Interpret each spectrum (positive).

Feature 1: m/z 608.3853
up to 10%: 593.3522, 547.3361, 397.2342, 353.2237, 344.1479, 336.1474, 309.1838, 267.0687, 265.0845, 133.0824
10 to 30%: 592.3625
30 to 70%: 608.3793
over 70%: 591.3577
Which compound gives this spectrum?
[M+NH4]+ of C26H54O14; best candidate, uncertain: HO-PEG13-OH, OCCOCCOCCOCCOCCOCCOCCOCCOCCOCCOCCOCCOCCO. This scan alone may not settle the call. Confidence 0.68. Retention time: 513 s.
Annotated peaks: 608.3793 C26H58NO14+ precursor; 591.3577 C26H55O14+ (NH3 lost); 547.3361 C24H51O13+ (C2H7NO lost); 309.1838 C21H25O2+; 267.0687 C9H15O9+; 265.0845 C17H13O3+
Structure candidates for C26H54O14 [M+NH4]+, most likely first: HO-PEG13-OH, OCCOCCOCCOCCOCCOCCOCCOCCOCCOCCOCCOCCOCCO, p=0.68; none of these, p=0.32

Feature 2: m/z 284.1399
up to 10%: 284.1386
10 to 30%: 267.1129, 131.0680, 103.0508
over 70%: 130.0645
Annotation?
Tentatively cyclo(L-Trp-L-Pro), O=C1NC(Cc2c[nH]c3ccccc23)C(=O)N2CCCC12 or a related isomer (C16H17N3O2, [M+H]+). Confidence 0.54. Retention time: 514 s.
Annotated peaks: 284.1386 C16H18N3O2+ precursor; 267.1129 C16H15N2O2+ (NH3 lost); 130.0645 C9H8N+; 103.0508 C3H7N2O2+
Structure candidates for C16H17N3O2 [M+H]+, most likely first: cyclo(L-Trp-L-Pro), O=C1NC(Cc2c[nH]c3ccccc23)C(=O)N2CCCC12, p=0.46; none of these, p=0.54

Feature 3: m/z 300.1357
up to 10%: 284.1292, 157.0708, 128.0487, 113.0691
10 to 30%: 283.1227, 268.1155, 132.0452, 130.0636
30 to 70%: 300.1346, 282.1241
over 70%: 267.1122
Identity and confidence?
Ion C16H18N3O3+, likely [M+H]+ of C16H17N3O3; structure open. Retention time: 517 s.

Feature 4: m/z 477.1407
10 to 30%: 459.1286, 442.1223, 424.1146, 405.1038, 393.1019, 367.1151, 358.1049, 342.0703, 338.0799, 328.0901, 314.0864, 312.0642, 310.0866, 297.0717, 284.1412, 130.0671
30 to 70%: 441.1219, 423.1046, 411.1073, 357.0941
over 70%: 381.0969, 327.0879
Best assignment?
[M+H]+ of C23H24O11; probably COc1cc(-c2cc(=O)c3c(O)c(C4OC(CO)C(O)C(O)C4O)c(OC)cc3o2)ccc1O or a near isomer. Confidence 0.78. Retention time: 520 s.
Annotated peaks: 459.1286 C23H23O10+ (H2O lost); 423.1046 C23H19O8+ (3 H2O lost); 411.1073 C22H19O8+ (CH6O3 lost); 381.0969 C21H17O7+ (C2H8O4 lost); 367.1151 C21H19O6+; 357.0941 C19H17O7+; 297.0717 C17H13O5+

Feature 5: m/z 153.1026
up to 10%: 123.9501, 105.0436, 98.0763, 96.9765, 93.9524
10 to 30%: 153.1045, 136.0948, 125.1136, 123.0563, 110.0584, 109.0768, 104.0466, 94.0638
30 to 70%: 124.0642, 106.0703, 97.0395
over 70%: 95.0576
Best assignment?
Ion C8H13N2O+, likely [M+H]+ of C8H12N2O; structure open. Retention time: 521 s.

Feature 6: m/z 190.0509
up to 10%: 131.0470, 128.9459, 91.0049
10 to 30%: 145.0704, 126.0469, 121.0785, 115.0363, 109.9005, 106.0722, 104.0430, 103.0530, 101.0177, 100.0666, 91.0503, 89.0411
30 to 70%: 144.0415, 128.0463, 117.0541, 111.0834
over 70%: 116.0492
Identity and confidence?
Ion C10H8NO3+, likely [M+H]+ of C10H7NO3; structure open. Much of the strong signal is not assigned to this ion. Retention time: 528 s.

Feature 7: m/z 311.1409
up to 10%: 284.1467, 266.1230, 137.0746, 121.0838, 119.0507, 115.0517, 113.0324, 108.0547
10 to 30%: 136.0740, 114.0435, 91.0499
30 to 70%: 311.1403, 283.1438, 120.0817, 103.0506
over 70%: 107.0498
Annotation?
[M+H]+ of C18H18N2O3; probably cyclo(L-Tyr-Phe), O=C1NC(Cc2ccc(O)cc2)C(=O)NC1Cc1ccccc1 or a near isomer. Likely class: Carboxylic acids and derivatives. Confidence 0.72. Retention time: 529 s.
Annotated peaks: 311.1403 C18H19N2O3+ precursor; 283.1438 C17H19N2O2+ (CO lost); 136.0740 C8H10NO+; 120.0817 C8H10N+; 113.0324 C4H5N2O2+; 107.0498 C7H7O+; 103.0506 C3H7N2O2+; 91.0499 C2H7N2O2+
Structure candidates for C18H18N2O3 [M+H]+, most likely first: cyclo(L-Tyr-Phe), O=C1NC(Cc2ccc(O)cc2)C(=O)NC1Cc1ccccc1, p=0.72; none of these, p=0.28

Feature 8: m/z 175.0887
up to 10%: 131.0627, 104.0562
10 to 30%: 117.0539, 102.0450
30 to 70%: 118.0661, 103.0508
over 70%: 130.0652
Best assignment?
Ion C10H11N2O+, likely [M+H]+ of C10H10N2O; structure open. Confidence 0.87. Retention time: 530 s.
Annotated peaks: 130.0652 C9H8N+ (CH3NO lost); 118.0661 C8H8N+ (C2H3NO lost)
Structure candidates for C10H10N2O [M+H]+, most likely first: indole-3-acetamide, NC(=O)Cc1c[nH]c2ccccc12, p=0.12; (NE)-N-[2-(1H-indol-3-yl)ethylidene]hydroxylamine, ON=CCc1c[nH]c2ccccc12, p=0.05; none of these, p=0.83

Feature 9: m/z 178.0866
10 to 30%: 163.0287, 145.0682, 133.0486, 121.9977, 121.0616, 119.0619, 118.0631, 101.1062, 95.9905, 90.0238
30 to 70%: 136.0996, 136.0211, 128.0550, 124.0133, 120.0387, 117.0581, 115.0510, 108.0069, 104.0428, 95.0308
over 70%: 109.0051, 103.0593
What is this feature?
Best ion formula, uncertain: C10H12NO2+. Much of the strong signal is not assigned to this ion. Retention time: 537 s.

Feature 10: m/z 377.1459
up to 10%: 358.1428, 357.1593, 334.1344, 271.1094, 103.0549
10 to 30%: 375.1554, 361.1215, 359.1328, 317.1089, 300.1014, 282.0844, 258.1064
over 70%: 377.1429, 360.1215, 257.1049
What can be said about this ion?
Likely Riboflavin, Cc1cc2nc3c(=O)[nH]c(=O)nc-3n(CC(O)C(O)C(O)CO)c2cc1C (C17H20N4O6, [M+H]+). Likely class: Pteridines and derivatives. Confidence 0.73. Retention time: 544 s.
Annotated peaks: 377.1429 C17H21N4O6+ precursor; 360.1215 C17H18N3O6+ (NH3 lost); 359.1328 C17H19N4O5+ (H2O lost); 334.1344 C16H20N3O5+ (HNCO lost); 317.1089 C16H17N2O5+ (CH4N2O lost); 282.0844 C15H12N3O3+ (C2H9NO3 lost); 271.1094 C15H15N2O3+; 257.1049 C13H13N4O2+ from *Cn1c2nc(=O)[nH]c(=O)c-2nc2cc(C)c(C)cc21; 103.0549 C8H7+
Structure candidates for C17H20N4O6 [M+H]+, most likely first: Riboflavin, Cc1cc2nc3c(=O)[nH]c(=O)nc-3n(CC(O)C(O)C(O)CO)c2cc1C, p=0.73; Cc1cc(CC(O)C(O)C(O)CO)c2nc3[nH]c(=O)[nH]c(=O)c3nc2c1C, p=0.05; none of these, p=0.22

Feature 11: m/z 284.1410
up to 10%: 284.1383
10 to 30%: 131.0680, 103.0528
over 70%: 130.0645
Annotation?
Tentatively cyclo(L-Trp-L-Pro), O=C1NC(Cc2c[nH]c3ccccc23)C(=O)N2CCCC12 or a related isomer (C16H17N3O2, [M+H]+). Confidence 0.54. Retention time: 556 s.
Annotated peaks: 284.1383 C16H18N3O2+ precursor; 130.0645 C9H8N+; 103.0528 C8H7+
Structure candidates for C16H17N3O2 [M+H]+, most likely first: cyclo(L-Trp-L-Pro), O=C1NC(Cc2c[nH]c3ccccc23)C(=O)N2CCCC12, p=0.40; none of these, p=0.60

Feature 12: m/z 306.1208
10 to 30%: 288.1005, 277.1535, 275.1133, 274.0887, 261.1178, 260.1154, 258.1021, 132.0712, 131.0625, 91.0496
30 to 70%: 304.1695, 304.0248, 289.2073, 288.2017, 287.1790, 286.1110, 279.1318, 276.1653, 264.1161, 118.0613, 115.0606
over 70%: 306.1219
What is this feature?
Ion formula C16H17N3NaO2+; adduct and structure open. This ion alone may not settle the call. Much of the strong signal is not assigned to this ion. Retention time: 560 s.

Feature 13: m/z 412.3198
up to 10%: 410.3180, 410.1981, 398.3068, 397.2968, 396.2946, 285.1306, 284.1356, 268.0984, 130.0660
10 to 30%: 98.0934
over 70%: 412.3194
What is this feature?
Ion formula C27H42NO2+; adduct and structure open. Retention time: 561 s.

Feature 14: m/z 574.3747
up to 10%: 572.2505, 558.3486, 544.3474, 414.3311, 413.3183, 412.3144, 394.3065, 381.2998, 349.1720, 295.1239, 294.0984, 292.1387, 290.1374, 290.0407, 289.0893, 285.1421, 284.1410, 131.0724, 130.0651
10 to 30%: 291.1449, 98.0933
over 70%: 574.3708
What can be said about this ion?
Ion C33H52NO7+, likely [M+H]+ of C33H51NO7; structure open. This scan alone may not settle the call. Confidence 0.82. Retention time: 562 s.
Annotated peaks: 574.3708 C33H52NO7+ precursor; 413.3183 C31H41+; 394.3065 C27H40NO+; 381.2998 C23H41O4+; 294.0984 C14H16NO6+; 292.1387 C12H22NO7+; 290.1374 C16H20NO4+; 284.1410 C21H18N+; 130.0651 C9H8N+

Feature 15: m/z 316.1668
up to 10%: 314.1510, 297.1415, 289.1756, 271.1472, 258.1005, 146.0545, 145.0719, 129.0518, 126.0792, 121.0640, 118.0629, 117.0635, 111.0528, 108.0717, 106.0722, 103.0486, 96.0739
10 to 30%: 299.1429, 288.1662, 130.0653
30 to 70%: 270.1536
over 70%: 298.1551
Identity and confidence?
Ion C17H22N3O3+, likely [M+H]+ of C17H21N3O3; structure open. This scan alone may not settle the call. Confidence 0.77. Retention time: 568 s.
Annotated peaks: 298.1551 C17H20N3O2+ (H2O lost); 288.1662 C16H22N3O2+ (CO lost); 146.0545 C4H8N3O3+; 130.0653 C9H8N+; 121.0640 C8H9O+; 118.0629 C8H8N+; 117.0635 C4H9N2O2+; 103.0486 C3H7N2O2+
Structure candidates for C17H21N3O3 [M+H]+, most likely first: CC(C)CC1NC(=O)C2CC3(O)c4ccccc4NC3N2C1=O, p=0.13; none of these, p=0.87

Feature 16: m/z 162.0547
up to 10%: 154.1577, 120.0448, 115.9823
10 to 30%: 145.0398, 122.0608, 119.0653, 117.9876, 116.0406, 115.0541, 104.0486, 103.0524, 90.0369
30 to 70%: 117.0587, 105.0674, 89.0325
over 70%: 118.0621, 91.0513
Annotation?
Ion C9H8NO2+, likely [M+H]+ of C9H7NO2; structure open. Much of the strong signal is not assigned to this ion. Retention time: 571 s.

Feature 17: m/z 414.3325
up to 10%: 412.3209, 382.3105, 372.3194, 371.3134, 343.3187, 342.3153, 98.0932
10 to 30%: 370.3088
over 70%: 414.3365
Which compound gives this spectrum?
Ion C27H44NO2+, likely [M+H]+ of C27H43NO2; structure open. Confidence 0.81. Retention time: 589 s.
Annotated peaks: 414.3365 C27H44NO2+ precursor; 382.3105 C26H40NO+ (CH4O lost); 370.3088 C25H40NO+ (C2H4O lost); 342.3153 C24H40N+ (C3H4O2 lost)
Structure candidates for C27H43NO2 [M+H]+, most likely first: Ziebeimine, CC1CCC2C(C)C3=C(CN2C1)C1CC2C(CC(O)C4CC(O)CCC42C)C1CC3, p=0.22; Rubijervine, CC1CCC2C(C)C3C(CC4C5CC=C6CC(O)CCC6(C)C5CC(O)C43C)N2C1, p=0.14; none of these, p=0.64

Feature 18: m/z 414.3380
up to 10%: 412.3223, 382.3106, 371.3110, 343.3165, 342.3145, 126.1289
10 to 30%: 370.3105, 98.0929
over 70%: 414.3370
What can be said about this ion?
Ion C27H44NO2+, likely [M+H]+ of C27H43NO2; structure open. Confidence 0.81. Retention time: 591 s.
Annotated peaks: 414.3370 C27H44NO2+ precursor; 382.3106 C26H40NO+ (CH4O lost); 370.3105 C25H40NO+ (C2H4O lost); 342.3145 C24H40N+ (C3H4O2 lost); 126.1289 C8H16N+
Structure candidates for C27H43NO2 [M+H]+, most likely first: Ziebeimine, CC1CCC2C(C)C3=C(CN2C1)C1CC2C(CC(O)C4CC(O)CCC42C)C1CC3, p=0.22; Rubijervine, CC1CCC2C(C)C3C(CC4C5CC=C6CC(O)CCC6(C)C5CC(O)C43C)N2C1, p=0.14; none of these, p=0.64

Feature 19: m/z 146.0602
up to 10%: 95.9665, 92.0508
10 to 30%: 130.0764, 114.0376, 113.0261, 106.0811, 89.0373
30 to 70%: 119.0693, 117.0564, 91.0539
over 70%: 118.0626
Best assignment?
Ion formula C9H8NO+; adduct and structure open. This scan alone may not settle the call. Retention time: 592 s.

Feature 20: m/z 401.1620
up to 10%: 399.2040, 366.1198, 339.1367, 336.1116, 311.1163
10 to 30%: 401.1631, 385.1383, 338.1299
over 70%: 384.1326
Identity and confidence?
Best ion formula, uncertain: C23H21N4O3+. Confidence 0.61. Retention time: 598 s.
Annotated peaks: 401.1631 C23H21N4O3+ precursor; 384.1326 C23H18N3O3+ (NH3 lost); 366.1198 C23H16N3O2+ (H2O + NH3 lost); 338.1299 C22H16N3O+ (CH5NO2 lost); 336.1116 C22H14N3O+ (CH7NO2 lost); 311.1163 C21H15N2O+ (C2H6N2O2 lost)

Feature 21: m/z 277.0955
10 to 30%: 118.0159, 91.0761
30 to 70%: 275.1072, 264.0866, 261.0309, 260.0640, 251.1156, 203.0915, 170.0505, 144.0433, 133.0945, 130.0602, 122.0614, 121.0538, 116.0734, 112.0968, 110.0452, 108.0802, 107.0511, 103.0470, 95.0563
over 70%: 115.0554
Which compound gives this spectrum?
Best ion formula, uncertain: C15H14N2NaO2+. This ion alone may not settle the call. Retention time: 611 s.

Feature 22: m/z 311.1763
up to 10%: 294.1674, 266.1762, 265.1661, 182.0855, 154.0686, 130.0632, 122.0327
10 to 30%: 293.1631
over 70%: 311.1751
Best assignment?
Ion C19H23N2O2+, likely [M+H]+ of C19H22N2O2; structure open. This scan alone may not settle the call. Confidence 0.83. Retention time: 624 s.
Annotated peaks: 311.1751 C19H23N2O2+ precursor; 293.1631 C19H21N2O+ (H2O lost); 265.1661 C18H21N2+ (CH2O2 lost); 130.0632 C9H8N+
Structure candidates for C19H22N2O2 [M+H]+, most likely first: O=C(O)CCCCCCCc1nccc2c1[nH]c1ccccc12 (in silico), p=0.14; 9-cyclopenta[f]indazol-3-ylnonanoic acid, O=C(O)CCCCCCCCC1=NN=c2cc3c(cc21)=CC=C3, p=0.10; none of these, p=0.76

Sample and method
Species: Bacteria (unidentified marine isolate)
MS platform: micrOTOF-Q II
Study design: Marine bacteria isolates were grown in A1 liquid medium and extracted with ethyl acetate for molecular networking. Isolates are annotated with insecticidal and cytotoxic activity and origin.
Setting: cnidarian-associated
Extract: ethyl acetate
Insecticidal activity class: C
Method: C18 reverse phase, ESI positive, micrOTOF-Q II
Material: bacterial culture extract
Medium: A1 liquid medium
Title: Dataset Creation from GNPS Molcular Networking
Keywords: Marine, Bacteria
